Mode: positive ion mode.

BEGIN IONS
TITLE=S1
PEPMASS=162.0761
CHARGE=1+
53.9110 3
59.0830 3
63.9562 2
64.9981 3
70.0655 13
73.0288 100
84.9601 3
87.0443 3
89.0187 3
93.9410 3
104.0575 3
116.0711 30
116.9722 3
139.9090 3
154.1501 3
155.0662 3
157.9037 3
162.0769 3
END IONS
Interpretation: Tentative composition C6H12NO4+. This spectrum alone may not be enough to confirm it. Estimated probability 0.84. Elutes at 0.2 min. Energy setting: 35.
Peaks:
m/z 70.0655 C4H8N+ loss of C2H4O4
m/z 73.0288 C3H5O2+ loss of C3H7NO2
m/z 116.0711 C5H10NO2+ loss of CH2O2
m/z 162.0769 C6H12NO4+ precursor

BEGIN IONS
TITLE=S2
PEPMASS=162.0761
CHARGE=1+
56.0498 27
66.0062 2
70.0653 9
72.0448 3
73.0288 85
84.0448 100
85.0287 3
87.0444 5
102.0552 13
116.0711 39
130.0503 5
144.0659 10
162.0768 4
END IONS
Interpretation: Composition C6H12NO4+; not identified further. This scan alone may not settle the call. Estimated probability 0.98. Elutes at 1.0 min. Energy setting: 35.
Peaks:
m/z 56.0498 C3H6N+ loss of C3H6O4
m/z 70.0653 C4H8N+ loss of C2H4O4
m/z 73.0288 C3H5O2+ loss of C3H7NO2
m/z 84.0448 C4H6NO+ loss of C2H6O3
m/z 87.0444 C4H7O2+ loss of C2H5NO2
m/z 102.0552 C4H8NO2+ loss of C2H4O2
m/z 116.0711 C5H10NO2+ loss of CH2O2
m/z 130.0503 C5H8NO3+ loss of CH4O
m/z 144.0659 C6H10NO3+ loss of H2O
m/z 162.0768 C6H12NO4+ precursor

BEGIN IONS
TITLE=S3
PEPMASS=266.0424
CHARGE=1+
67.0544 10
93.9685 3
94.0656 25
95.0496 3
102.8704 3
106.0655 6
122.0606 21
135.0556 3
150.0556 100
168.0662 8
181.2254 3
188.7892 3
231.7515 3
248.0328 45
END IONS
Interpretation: Composition C8H13NO7P+; not identified further. Another ion of the same compound would help confirm this. Some main peaks are unassigned, so the spectrum may be mixed. Elutes at 2.1 min. Energy setting: 35.

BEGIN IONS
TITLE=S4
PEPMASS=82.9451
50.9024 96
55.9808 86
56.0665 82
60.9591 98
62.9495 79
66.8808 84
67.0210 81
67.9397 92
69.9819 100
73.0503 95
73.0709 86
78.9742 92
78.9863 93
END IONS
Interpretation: Likely inorganic or metal-containing ion. Estimated probability 0.65. Elutes at 0.7 min. Energy setting: 35.

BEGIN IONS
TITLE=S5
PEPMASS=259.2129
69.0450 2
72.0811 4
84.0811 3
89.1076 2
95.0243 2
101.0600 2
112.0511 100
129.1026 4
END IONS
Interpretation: Likely formula C12H26N4O2 ([M+H]+, ion C12H27N4O2+). This scan alone may not settle the call. Estimated probability 0.91. Elutes at 0.7 min. Energy setting: 35.
Possible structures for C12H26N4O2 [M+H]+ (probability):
CC(=O)NC(CCCCN)C(=O)NCCCCN (in silico): 17%
none of these: 83%
Peaks:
m/z 72.0811 C4H10N+ loss of C8H17N3O2
m/z 112.0511 C4H6N3O+ loss of C8H21NO

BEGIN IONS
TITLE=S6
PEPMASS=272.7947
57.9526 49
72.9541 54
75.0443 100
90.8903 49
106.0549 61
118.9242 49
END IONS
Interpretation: Likely inorganic or metal-containing ion. Estimated probability 0.65. The spectrum may be mixed. Elutes at 0.7 min. Energy setting: 35.

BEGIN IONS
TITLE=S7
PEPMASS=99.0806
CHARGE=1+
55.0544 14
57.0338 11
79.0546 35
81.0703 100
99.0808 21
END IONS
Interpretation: Likely formula C6H10O ([M+H]+, ion C6H11O+). Estimated probability 0.78. Elutes at 3.1 min. Energy setting: 35.
Possible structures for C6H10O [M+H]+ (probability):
Cyclohexanone, O=C1CCCCC1: 22%
3-methylcyclopentanone, CC1CCC(=O)C1: 8%
4-hexen-3-one, CC=CC(=O)CC: 7%
none of these: 63%
Peaks:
m/z 55.0544 C4H7+ loss of C2H4O
m/z 57.0338 C3H5O+ loss of C3H6
m/z 81.0703 C6H9+ loss of H2O
m/z 99.0808 C6H11O+ precursor

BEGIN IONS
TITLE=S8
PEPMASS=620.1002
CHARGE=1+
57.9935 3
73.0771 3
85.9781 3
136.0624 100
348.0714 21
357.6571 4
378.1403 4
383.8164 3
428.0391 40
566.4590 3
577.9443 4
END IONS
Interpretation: [M+H]+ of C17H27N5O16P2; probably ADP-glycero-manno-heptose, Nc1ncnc2c1ncn2C1OC(COP(=O)(O)OP(=O)(O)OC2OC(C(O)CO)C(O)C(O)C2O)C(O)C1O or a near isomer. Estimated probability 0.79. Elutes at 0.9 min. Energy setting: 35.
Possible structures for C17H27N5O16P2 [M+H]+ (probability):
ADP-glycero-manno-heptose, Nc1ncnc2c1ncn2C1OC(COP(=O)(O)OP(=O)(O)OC2OC(C(O)CO)C(O)C(O)C2O)C(O)C1O: 79%
none of these: 21%
Peaks:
m/z 136.0624 C5H6N5+

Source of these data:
Sample origin: Vibrio cholerae
Instrument: Thermo Fusion Orbitrap
Study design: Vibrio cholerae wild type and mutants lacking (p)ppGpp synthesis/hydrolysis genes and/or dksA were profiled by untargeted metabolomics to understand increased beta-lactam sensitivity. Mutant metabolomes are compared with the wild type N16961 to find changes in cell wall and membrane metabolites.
Strain: N16961 background
Material: bacterial cells
Method: rp pos
This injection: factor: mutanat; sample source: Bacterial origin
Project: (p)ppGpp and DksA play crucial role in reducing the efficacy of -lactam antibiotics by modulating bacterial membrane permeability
